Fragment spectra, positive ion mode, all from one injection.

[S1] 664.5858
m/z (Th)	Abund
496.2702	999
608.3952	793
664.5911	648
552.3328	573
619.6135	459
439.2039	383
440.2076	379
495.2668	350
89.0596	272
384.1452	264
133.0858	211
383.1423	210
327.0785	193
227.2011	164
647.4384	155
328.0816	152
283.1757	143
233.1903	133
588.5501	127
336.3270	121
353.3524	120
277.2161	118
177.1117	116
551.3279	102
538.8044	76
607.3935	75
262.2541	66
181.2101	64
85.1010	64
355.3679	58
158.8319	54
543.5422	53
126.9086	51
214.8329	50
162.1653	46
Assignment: Fragments with one fitting formula: 89.0596 C4H9O2+, 85.1010 C6H13+. Formula: undetermined. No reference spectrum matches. The spectrum may be mixed. Observed at 517 s. Collision energy 35.

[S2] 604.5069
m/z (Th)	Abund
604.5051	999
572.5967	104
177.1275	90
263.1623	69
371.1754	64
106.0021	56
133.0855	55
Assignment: Best ion formula, uncertain: C36H71KNO3+. This ion alone may not settle the call. Observed at 518 s. Collision energy 35.

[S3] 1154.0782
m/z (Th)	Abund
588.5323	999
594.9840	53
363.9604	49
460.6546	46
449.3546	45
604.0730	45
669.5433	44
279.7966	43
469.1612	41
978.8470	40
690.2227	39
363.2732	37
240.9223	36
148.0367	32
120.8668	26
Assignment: Ion formula C72H142N2NaO6+; adduct and structure open. This ion alone may not settle the call. Some main peaks are unassigned, so the spectrum may be mixed. Observed at 517 s. Collision energy 35.

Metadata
Sample origin: Homo sapiens
Acquired on: Obitrap ID-X Tribrid
Sample metadata: time: 834 days post-mortem; method: reversed-phase C18, positive ESI, lipidomics; material: tibial bone; clinical group: deceased body donor; decomposition stage: Skeletonised
Title: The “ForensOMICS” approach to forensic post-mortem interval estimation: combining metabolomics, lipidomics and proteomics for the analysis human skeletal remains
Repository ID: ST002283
